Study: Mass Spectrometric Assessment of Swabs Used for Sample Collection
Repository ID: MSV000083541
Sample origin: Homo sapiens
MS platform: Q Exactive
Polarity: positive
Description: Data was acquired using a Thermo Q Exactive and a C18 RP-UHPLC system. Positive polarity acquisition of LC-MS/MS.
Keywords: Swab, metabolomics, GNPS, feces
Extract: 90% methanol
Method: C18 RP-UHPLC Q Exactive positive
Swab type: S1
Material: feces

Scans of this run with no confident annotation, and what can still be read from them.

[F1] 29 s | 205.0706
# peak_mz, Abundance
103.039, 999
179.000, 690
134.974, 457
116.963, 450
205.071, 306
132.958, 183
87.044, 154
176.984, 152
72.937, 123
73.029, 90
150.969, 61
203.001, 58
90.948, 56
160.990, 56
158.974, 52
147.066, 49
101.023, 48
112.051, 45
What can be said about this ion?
Best ion formula, uncertain: C8H13O6+. This spectrum alone may not be enough to confirm it.

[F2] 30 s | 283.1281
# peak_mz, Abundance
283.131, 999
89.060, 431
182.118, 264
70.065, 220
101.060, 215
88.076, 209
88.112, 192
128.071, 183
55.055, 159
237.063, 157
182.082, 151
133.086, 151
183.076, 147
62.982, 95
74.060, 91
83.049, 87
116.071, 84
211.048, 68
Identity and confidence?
Candidate ion formulas, none certain: C13H19N2O5+ 0.88. If right, neutral C13H18N2O5, [M+H]+. Assuming C13H19N2O5+: main product ions: 183.076 C8H11N2O3+, 182.118 C10H16NO2+, 182.082 C9H12NO3+, 128.071 C6H10NO2+, 116.071 C5H10NO2+, 101.060 C5H9O2+, 89.060 C4H9O2+, 88.112 C5H14N+, 88.076 C4H10NO+, 83.049 C5H7O+, 74.060 C3H8NO+, 70.065 C4H8N+, 55.055 C4H7+.

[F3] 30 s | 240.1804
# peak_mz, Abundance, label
195.123, 999, C8H19O5+ (loss of C2H7N)
89.060, 895, C4H9O2+ (loss of C6H17NO3)
133.086, 517, 
122.060, 381, 
101.060, 341, C5H9O2+ (loss of C5H17NO3)
140.071, 240, 
222.111, 228, 
103.039, 175, C4H7O3+ (loss of C6H19NO2)
55.055, 157, C4H7+ (loss of C6H19NO5)
70.065, 153, 
73.029, 131, C3H5O2+ (loss of C7H21NO3)
110.071, 119, 
140.035, 105, 
194.081, 102, 
129.102, 58, 
151.097, 57, C6H15O4+ (loss of C4H11NO)
139.096, 49, 
84.081, 46, 
Best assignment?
Likely formula C10H22O5 ([M+NH4]+, ion C10H26NO5+). Class: Organooxygen compounds. This scan alone may not settle the call.
Chance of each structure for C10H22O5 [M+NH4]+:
- 3,6,9,12-Tetraoxatetradecan-1-ol, CCOCCOCCOCCOCCO: 0.39
- none of these: 0.61

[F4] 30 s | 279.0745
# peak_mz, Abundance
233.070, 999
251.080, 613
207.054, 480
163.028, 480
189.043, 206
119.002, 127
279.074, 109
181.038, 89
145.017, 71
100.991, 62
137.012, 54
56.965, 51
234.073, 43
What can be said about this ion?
Likely metal adduct ion.

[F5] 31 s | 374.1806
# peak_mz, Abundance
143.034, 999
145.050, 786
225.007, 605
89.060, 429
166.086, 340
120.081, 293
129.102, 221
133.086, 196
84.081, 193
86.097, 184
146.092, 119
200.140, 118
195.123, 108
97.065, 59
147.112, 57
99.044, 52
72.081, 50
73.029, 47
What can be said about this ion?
By mass alone: 147.112 C6H15N2O2+, 146.092 C5H12N3O2+, 145.050 C6H9O4+, 143.034 C6H7O4+, 129.102 C6H13N2O+, 120.081 C8H10N+, 97.065 C6H9O+, 89.060 C4H9O2+, 86.097 C5H12N+, 84.081 C5H10N+, 72.081 C4H10N+. Possible markers: 120.081 (phenylalanine immonium), 89.060 (polyethylene glycol unit), 86.097 (leucine or isoleucine immonium).

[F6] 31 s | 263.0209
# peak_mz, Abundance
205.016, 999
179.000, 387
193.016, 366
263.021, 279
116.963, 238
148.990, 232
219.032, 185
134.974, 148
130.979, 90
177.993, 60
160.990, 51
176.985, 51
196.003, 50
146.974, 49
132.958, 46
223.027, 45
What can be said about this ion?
Reads as iron adduct ion (FeC8H15O6+).

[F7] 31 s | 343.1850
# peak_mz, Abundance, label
343.188, 999, precursor
70.065, 218, C4H8N+
200.103, 111, 
196.145, 54, 
72.081, 45, C4H10N+
84.081, 45, C5H10N+
243.134, 44, C11H19N2O4+ (loss of C5H8O2)
153.102, 43, C8H13N2O+ (loss of C8H14O5)
110.071, 39, 
116.071, 38, C5H10NO2+
125.071, 36, C6H9N2O+
145.050, 32, C6H9O4+ (loss of C10H18N2O2)
101.060, 32, C5H9O2+
230.114, 31, 
297.719, 28, 
130.087, 26, C6H12NO2+
286.948, 26, 
280.261, 24, 
What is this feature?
Best ion formula, uncertain: C16H27N2O6+. This scan alone may not settle the call.

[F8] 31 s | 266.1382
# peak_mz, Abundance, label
266.139, 999, precursor
166.087, 540, C9H12NO2+ (loss of C5H8O2)
101.060, 286, C5H9O2+ (loss of C9H11NO2)
55.055, 221, C4H7+
122.071, 151, 
165.102, 120, 
83.049, 116, C5H7O+ (loss of C9H13NO3)
177.044, 83, 
247.049, 74, 
133.017, 73, 
248.056, 72, 
220.061, 40, 
120.081, 38, C8H10N+ (loss of C6H10O4)
151.028, 36, 
56.965, 34, 
87.044, 33, C4H7O2+ (loss of C10H13NO2)
202.050, 31, 
103.039, 30, C4H7O3+ (loss of C10H13NO)
Identity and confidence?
Composition C14H20NO4+; not identified further. This scan alone may not settle the call.
